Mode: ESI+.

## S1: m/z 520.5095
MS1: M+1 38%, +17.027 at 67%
55.0554,26 = C4H7+
57.0710,11 = C4H9+
60.9917,5
67.0554,29 = C5H7+
67.9364,7
69.0711,25 = C5H9+
79.0554,23 = C6H7+
81.0711,21 = C6H9+
82.0663,19 = C5H8N+
83.0867,16 = C6H11+
93.0707,11 = C7H9+
95.0865,17 = C7H11+
97.1022,9 = C7H13+
102.1287,14 = C6H16N+
105.9059,5
107.0868,6 = C8H11+
121.1018,11 = C9H13+
133.0861,6
252.2698,7 = C17H34N+
264.2691,95
280.2641,38
282.2800,12 = C18H36NO+
301.7780,18
502.5006,60 = C34H64NO+ (H2O lost)
520.5096,100 = precursor
What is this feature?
Ion formula C34H66NO2+; adduct and structure open. Confidence 0.99. It comes off at 512 s. CE 40.

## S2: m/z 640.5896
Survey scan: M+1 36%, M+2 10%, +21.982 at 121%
55.0554,37 = C4H7+
57.0710,76 = C4H9+
69.0710,38 = C5H9+
71.0867,28 = C5H11+
81.0712,33 = C6H9+
95.0866,73 = C7H11+
102.1286,55
109.1021,26 = C8H13+
301.7748,99
301.8162,49
339.2919,59 = C21H39O3+
341.3080,90 = C21H41O3+
574.8729,30
605.5508,100
What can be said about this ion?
Ion formula C39H78NO5+; adduct and structure open. Likely class: Glycerolipids. Confidence 0.99. It comes off at 512 s. CE 40.

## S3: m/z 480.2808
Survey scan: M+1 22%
69.0346,13 = C4H5O+
69.9846,4
113.0604,100 = C6H9O2+
143.0887,4
175.8790,4
206.9965,4
247.8745,4
Best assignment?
[M+NH4]+ of C22H38O10; best candidate, uncertain: C=C(C)C(=O)OCCOCCOCCOCCOCCOCCOCCOC(=O)C(=C)C. Likely class: Carboxylic acids and derivatives. Confidence 0.54. It comes off at 512 s. CE 40.
Candidates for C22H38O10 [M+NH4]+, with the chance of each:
C=C(C)C(=O)OCCOCCOCCOCCOCCOCCOCCOC(=O)C(=C)C (0.54)
not listed (0.46)

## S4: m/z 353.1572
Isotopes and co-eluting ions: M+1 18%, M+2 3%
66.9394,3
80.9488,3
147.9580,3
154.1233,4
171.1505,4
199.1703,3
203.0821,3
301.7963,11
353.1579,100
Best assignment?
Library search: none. Formula: undetermined. Low-mass fragments fit 154.1233 C9H16NO+. It comes off at 512 s. CE 40.

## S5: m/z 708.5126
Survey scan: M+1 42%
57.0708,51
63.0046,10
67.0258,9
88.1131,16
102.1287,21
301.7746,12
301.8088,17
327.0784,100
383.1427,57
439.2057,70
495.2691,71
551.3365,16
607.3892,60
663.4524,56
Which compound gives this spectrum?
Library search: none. Formula: undetermined. Low-mass fragments fit 102.1287 C6H16N+, 88.1131 C5H14N+, 57.0708 C4H9+. It comes off at 513 s. CE 40.

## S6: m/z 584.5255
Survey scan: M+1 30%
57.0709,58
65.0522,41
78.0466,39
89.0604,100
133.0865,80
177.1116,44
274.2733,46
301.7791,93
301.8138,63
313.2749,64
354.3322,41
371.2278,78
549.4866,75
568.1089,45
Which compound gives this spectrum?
C35H70NO5+; most likely C35H66O5 as [M+NH4]+. No structure assigned. It comes off at 513 s. CE 40.

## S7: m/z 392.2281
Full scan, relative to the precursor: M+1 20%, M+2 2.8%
69.0344,11 = C4H5O+
113.0603,100 = C6H9O2+
149.0239,4
150.0274,3
301.7828,2
Best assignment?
[M+NH4]+ of C18H30O8; a weak lead is C=C(C)C(=O)OCCOCCOCCOCCOCCOC(=O)C(=C)C or something close to it. Confidence 0.52. It comes off at 513 s. CE 40.
Candidates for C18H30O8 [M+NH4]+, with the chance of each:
C=C(C)C(=O)OCCOCCOCCOCCOCCOC(=O)C(=C)C (0.37)
not listed (0.63)

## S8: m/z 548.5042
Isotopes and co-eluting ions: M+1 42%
56.0327,5
57.0709,12 = C4H9+
71.0866,7 = C5H11+
107.0498,100 = C7H7O+
138.0202,6
149.0602,60 = C9H9O2+
163.1118,11
167.0711,19 = C9H11O3+
205.1229,6 = C13H17O2+
301.7722,7
301.8050,10
341.8309,6
419.3518,17
456.6592,6
What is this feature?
Likely Irganox 1076, CCCCCCCCCCCCCCCCCCOC(=O)CCc1cc(C(C)(C)C)c(O)c(C(C)(C)C)c1 or a close isomer (C35H62O3, [M+NH4]+). Likely class: Fatty Acyls. Confidence 0.81. It comes off at 513 s. CE 40.
Candidates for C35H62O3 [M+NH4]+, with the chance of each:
Irganox 1076, CCCCCCCCCCCCCCCCCCOC(=O)CCc1cc(C(C)(C)C)c(O)c(C(C)(C)C)c1 (0.81)
not listed (0.19)

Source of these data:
Acquired on: Thermo Q Exactive HF hybrid Orbitrap
Run type: blank
Data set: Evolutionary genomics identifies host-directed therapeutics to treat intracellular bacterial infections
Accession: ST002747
